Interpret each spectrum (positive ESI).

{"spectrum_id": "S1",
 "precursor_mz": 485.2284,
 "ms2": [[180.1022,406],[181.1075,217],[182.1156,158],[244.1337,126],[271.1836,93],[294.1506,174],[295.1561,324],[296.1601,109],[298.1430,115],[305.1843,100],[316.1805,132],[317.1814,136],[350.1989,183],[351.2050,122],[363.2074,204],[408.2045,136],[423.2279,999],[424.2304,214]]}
Formula: undetermined. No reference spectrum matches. Retention time: 3.0 min.

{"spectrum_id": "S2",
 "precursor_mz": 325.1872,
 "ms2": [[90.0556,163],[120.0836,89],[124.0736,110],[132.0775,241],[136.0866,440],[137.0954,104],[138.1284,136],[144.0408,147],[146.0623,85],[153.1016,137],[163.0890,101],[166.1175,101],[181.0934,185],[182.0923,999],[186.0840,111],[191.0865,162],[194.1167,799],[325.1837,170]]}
By mass alone: 153.1016 C8H13N2O+, 137.0954 C9H13O+, 136.0866 C7H10N3+. Candidate ion formulas, none certain: C15H25N4O4+, score 0.22. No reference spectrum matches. Retention time: 2.6 min.

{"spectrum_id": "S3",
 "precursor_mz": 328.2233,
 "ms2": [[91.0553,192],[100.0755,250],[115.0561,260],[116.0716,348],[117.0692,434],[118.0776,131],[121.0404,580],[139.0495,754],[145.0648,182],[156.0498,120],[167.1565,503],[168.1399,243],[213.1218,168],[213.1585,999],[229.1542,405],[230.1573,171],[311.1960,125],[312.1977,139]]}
Ion C16H30N3O4+, likely [M+H]+ of C16H29N3O4; structure open. This scan alone may not settle the call. Retention time: 2.8 min.
Peak formulas, by exact mass: m/z 100.0755 C5H10NO+; m/z 117.0692 C9H9+; m/z 118.0776 C9H10+•; m/z 139.0495 C6H7N2O2+ (C10H23NO2 lost); m/z 145.0648 C10H9O+ (C6H21N3O3 lost); m/z 213.1218 C10H17N2O3+ (C6H13NO lost); m/z 213.1585 C11H21N2O2+ (C5H9NO2 lost); m/z 229.1542 C11H21N2O3+ (C5H9NO lost); m/z 311.1960 C16H27N2O4+ (NH3 lost)

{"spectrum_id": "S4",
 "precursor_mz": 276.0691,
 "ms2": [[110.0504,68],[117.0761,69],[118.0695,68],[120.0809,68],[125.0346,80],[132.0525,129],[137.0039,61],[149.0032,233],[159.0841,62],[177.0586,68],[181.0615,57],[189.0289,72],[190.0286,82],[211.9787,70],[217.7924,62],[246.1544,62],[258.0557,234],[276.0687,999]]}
Best ion formula, uncertain: C14H14NO3S+. This scan alone may not settle the call. Retention time: 1.1 min.

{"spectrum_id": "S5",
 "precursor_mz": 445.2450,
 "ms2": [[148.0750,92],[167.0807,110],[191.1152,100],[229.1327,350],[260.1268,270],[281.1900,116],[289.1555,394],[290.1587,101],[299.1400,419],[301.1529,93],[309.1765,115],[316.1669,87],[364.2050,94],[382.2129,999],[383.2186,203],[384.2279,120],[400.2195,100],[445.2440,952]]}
Formula: undetermined. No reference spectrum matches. Retention time: 3.2 min.

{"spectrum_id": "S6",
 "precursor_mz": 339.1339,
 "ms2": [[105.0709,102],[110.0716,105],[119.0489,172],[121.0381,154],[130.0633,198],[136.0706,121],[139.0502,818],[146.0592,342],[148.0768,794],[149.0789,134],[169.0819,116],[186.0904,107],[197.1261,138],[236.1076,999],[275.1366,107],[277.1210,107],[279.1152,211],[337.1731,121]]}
Best ion formula, uncertain: C19H19N2O4+. Retention time: 3.0 min.

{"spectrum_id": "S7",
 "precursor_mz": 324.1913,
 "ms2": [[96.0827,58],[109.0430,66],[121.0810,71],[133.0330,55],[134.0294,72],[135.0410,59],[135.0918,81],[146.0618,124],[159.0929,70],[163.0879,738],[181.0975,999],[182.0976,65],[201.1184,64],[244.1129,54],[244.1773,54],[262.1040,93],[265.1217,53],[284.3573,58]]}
Best ion formula, uncertain: C16H26N3O4+. Retention time: 2.9 min.
Peak formulas, by exact mass: m/z 135.0918 C8H11N2+ (C8H15NO4 lost); m/z 181.0975 C9H13N2O2+ (C7H13NO2 lost)

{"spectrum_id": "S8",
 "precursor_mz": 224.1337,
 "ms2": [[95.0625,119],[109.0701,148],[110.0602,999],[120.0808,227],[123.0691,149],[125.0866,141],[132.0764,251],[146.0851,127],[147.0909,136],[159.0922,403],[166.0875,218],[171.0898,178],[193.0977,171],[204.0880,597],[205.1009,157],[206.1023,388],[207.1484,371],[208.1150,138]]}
Formula: undetermined. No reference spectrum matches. Retention time: 3.0 min.

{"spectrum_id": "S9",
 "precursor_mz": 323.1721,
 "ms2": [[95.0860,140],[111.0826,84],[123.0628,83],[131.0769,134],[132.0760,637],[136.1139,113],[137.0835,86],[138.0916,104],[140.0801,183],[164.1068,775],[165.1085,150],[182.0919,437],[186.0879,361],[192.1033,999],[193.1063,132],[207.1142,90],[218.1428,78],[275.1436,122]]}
By mass alone: 164.1068 C10H14NO+, 138.0916 C8H12NO+. Formula: undetermined. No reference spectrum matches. Retention time: 2.4 min.

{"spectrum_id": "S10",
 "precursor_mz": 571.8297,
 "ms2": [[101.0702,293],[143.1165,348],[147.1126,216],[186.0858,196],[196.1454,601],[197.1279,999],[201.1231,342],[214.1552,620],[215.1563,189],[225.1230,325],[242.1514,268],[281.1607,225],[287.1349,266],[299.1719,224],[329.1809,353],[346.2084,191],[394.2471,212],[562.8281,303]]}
By mass alone: 147.1126 C6H15N2O2+, 101.0702 C4H9N2O+. Formula: undetermined. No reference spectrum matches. Retention time: 2.8 min.

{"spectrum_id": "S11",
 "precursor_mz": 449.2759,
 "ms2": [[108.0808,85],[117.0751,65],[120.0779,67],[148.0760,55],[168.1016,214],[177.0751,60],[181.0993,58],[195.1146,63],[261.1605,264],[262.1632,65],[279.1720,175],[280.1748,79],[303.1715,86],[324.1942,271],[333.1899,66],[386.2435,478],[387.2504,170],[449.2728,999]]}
By mass alone: 108.0808 C7H10N+. Formula: undetermined. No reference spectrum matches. Retention time: 3.2 min.

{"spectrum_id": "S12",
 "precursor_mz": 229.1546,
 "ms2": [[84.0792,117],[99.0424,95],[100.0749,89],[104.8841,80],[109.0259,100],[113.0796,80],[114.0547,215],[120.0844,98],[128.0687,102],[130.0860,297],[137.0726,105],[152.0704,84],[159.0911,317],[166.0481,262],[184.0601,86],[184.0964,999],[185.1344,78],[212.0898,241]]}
Best ion formula, uncertain: C11H21N2O3+. Retention time: 0.6 min.
Peak formulas, by exact mass: m/z 100.0749 C5H10NO+ (C6H11NO2 lost); m/z 114.0547 C5H8NO2+ (C6H13NO lost); m/z 130.0860 C6H12NO2+ (C5H9NO lost); m/z 152.0704 C8H10NO2+ (C3H11NO lost); m/z 159.0911 C10H11N2+ (CH10O3 lost); m/z 184.0964 C9H14NO3+ (C2H7N lost)

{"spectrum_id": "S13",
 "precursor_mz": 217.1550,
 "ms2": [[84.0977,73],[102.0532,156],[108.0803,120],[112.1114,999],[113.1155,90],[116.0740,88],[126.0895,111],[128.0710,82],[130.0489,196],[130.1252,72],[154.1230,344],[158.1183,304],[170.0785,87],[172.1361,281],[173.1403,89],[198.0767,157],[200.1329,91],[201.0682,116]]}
Best ion formula, uncertain: C10H21N2O3+. Class: Carboxylic acids and derivatives. Retention time: 0.4 min.
Peak formulas, by exact mass: m/z 108.0803 C7H10N+ (C3H11NO3 lost); m/z 112.1114 C7H14N+ (C3H7NO3 lost); m/z 128.0710 C6H10NO2+ (C4H11NO lost); m/z 130.0489 C5H8NO3+ (C5H13N lost); m/z 154.1230 C9H16NO+ (CH5NO2 lost)

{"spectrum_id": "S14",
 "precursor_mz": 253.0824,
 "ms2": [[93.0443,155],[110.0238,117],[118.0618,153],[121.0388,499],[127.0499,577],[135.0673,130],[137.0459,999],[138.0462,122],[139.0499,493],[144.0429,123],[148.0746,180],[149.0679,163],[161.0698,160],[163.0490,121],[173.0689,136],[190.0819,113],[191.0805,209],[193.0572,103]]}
By mass alone: 139.0499 C6H7N2O2+, 127.0499 C5H7N2O2+, 110.0238 C5H4NO2+, 93.0443 C5H5N2+. Formula: undetermined. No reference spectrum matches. Retention time: 0.4 min.

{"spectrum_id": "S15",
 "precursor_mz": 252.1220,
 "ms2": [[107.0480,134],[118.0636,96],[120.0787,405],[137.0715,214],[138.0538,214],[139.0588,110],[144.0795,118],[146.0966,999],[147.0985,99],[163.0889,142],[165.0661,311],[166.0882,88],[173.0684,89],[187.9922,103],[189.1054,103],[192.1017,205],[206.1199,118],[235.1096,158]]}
Ion C13H18NO4+, likely [M+H]+ of C13H17NO4; structure open. This scan alone may not settle the call. Retention time: 0.8 min.
Ranked candidates for C13H17NO4 [M+H]+: 2-[[(2R)-1-phenylpropan-2-yl]amino]butanedioic acid, CC(Cc1ccccc1)NC(CC(=O)O)C(=O)O, p=22%; 1-methyl hydrogen 3-phenyl-2(s),2'(s)-iminodipropionate, COC(=O)C(Cc1ccccc1)NC(C)C(=O)O, p=6%; other, p=72%
Peak formulas, by exact mass: m/z 107.0480 C7H7O+ (C6H11NO3 lost); m/z 138.0538 C7H8NO2+ (C6H10O2 lost); m/z 144.0795 C10H10N+ (C3H8O4 lost); m/z 146.0966 C10H12N+ (C3H6O4 lost); m/z 192.1017 C11H14NO2+ (C2H4O2 lost)

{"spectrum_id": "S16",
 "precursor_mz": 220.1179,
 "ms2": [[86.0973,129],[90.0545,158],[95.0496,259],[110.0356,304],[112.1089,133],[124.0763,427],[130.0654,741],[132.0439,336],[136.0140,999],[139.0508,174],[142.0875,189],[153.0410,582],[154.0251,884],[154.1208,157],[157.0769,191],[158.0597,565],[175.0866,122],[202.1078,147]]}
Best ion formula, uncertain: C9H18NO5+. Retention time: 0.5 min.

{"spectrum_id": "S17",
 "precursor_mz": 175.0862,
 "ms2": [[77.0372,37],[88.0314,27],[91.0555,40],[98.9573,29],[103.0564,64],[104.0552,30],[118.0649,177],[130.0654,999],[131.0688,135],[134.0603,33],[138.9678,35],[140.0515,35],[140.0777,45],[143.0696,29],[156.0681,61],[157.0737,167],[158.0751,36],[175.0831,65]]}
Ion C10H11N2O+, likely [M+H]+ of C10H10N2O; structure open. This scan alone may not settle the call. Retention time: 0.8 min.
Ranked candidates for C10H10N2O [M+H]+: 2-amino-1-(1H-indol-3-yl)ethanone, NCC(=O)c1c[nH]c2ccccc12, p=31%; other, p=69%
Peak formulas, by exact mass: m/z 118.0649 C8H8N+ (C2H3NO lost); m/z 130.0654 C9H8N+ (CH3NO lost)

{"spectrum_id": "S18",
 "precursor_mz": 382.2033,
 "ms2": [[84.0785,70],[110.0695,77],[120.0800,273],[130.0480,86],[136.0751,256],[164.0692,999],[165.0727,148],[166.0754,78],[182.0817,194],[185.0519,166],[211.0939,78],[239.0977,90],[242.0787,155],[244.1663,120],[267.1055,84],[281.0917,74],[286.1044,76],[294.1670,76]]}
By mass alone: 136.0751 C8H10NO+, 120.0800 C8H10N+. Formula: undetermined. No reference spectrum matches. Retention time: 2.7 min.

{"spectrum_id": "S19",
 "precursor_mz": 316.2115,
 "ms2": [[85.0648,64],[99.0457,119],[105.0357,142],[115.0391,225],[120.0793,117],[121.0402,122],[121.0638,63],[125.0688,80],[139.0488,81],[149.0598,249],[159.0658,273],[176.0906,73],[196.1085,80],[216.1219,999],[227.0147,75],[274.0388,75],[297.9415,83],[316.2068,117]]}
Ion C16H30NO5+, likely [M+H]+ of C16H29NO5; structure open. Class: Fatty Acyls. Retention time: 1.3 min.
Ranked candidates for C16H29NO5 [M+H]+: COC(=O)CCC(=O)OCCN1C(C)(C)CC(O)CC1(C)C, p=49%; C=C(CC(=O)OC)OOCCN1C(C)(C)CC(O)CC1(C)C, p=14%; other, p=37%
Peak formulas, by exact mass: m/z 85.0648 C5H9O+; m/z 115.0391 C5H7O3+; m/z 121.0638 C8H9O+ (C8H21NO4 lost); m/z 149.0598 C9H9O2+ (C7H21NO3 lost); m/z 176.0906 C7H14NO4+ (C9H16O lost); m/z 216.1219 C10H18NO4+ (C6H12O lost)

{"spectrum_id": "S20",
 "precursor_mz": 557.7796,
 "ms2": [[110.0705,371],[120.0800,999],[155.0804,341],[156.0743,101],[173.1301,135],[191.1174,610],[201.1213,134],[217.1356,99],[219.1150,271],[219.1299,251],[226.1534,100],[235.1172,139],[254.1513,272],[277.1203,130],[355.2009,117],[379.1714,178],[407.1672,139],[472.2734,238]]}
By mass alone: 120.0800 C8H10N+, 110.0705 C5H8N3+. Formula: undetermined. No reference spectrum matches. Retention time: 3.1 min.

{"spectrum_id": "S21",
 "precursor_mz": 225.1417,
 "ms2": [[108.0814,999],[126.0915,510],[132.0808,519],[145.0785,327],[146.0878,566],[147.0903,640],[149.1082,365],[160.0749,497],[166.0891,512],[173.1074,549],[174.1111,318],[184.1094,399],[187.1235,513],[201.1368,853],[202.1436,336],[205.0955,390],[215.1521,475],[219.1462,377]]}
Formula: undetermined. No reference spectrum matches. Retention time: 3.2 min.

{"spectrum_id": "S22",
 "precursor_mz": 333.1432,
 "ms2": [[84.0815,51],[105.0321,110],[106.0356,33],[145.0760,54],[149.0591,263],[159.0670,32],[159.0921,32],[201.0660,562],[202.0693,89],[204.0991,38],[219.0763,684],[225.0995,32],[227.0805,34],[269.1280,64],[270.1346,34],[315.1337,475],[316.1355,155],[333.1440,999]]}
Candidate ion formulas, none certain: C17H21N2O5+, score 0.61. If right, neutral C17H20N2O5, [M+H]+. Under C17H21N2O5+: peaks explained: 315.1337 C17H19N2O4+, 269.1280 C16H17N2O2+, 227.0805 C13H11N2O2+, 219.0763 C11H11N2O3+, 201.0660 C11H9N2O2+, 159.0921 C10H11N2+, 149.0591 C9H9O2+, 145.0760 C9H9N2+, 84.0815 C5H10N+. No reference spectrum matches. Retention time: 3.0 min.

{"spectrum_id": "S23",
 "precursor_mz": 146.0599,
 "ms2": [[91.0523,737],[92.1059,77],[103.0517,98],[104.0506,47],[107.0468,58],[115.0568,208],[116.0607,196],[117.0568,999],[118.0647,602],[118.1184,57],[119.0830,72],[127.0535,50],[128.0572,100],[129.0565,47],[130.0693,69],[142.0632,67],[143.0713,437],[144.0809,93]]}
Ion formula C9H8NO+; adduct and structure open. Class: Indoles and derivatives. This scan alone may not settle the call. Retention time: 0.9 min.
Peak formulas, by exact mass: m/z 117.0568 C8H7N+•; m/z 118.0647 C8H8N+ (CO lost)

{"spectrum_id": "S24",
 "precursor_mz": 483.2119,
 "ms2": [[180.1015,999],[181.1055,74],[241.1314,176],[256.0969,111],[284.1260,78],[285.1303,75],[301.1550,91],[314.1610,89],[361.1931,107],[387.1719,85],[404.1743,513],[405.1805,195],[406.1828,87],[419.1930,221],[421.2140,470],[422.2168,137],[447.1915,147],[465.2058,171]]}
Ion C26H31N2O7+, likely [M+H]+ of C26H30N2O7; structure open. Retention time: 2.8 min.
Peak formulas, by exact mass: m/z 180.1015 C10H14NO2+; m/z 256.0969 C15H14NO3+; m/z 301.1550 C17H21N2O3+ (C9H10O4 lost); m/z 419.1930 C22H29NO7+•; m/z 447.1915 C26H27N2O5+ (2 H2O lost)

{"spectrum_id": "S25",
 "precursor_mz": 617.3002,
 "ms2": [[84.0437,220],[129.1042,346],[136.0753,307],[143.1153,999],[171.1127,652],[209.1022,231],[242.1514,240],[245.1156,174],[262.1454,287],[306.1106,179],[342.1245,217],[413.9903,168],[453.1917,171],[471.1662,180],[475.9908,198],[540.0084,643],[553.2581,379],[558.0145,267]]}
By mass alone: 171.1127 C8H15N2O2+, 136.0753 C8H10NO+, 84.0437 C4H6NO+. Formula: undetermined. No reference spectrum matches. Retention time: 3.1 min.

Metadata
Source: Mus musculus
Instrument: impact
Run details: extract: methanol-water (1:1); material: caecum tissue; health: healthy; method: C18 RP-UHPLC, Bruker Maxis Impact, positive ESI
Data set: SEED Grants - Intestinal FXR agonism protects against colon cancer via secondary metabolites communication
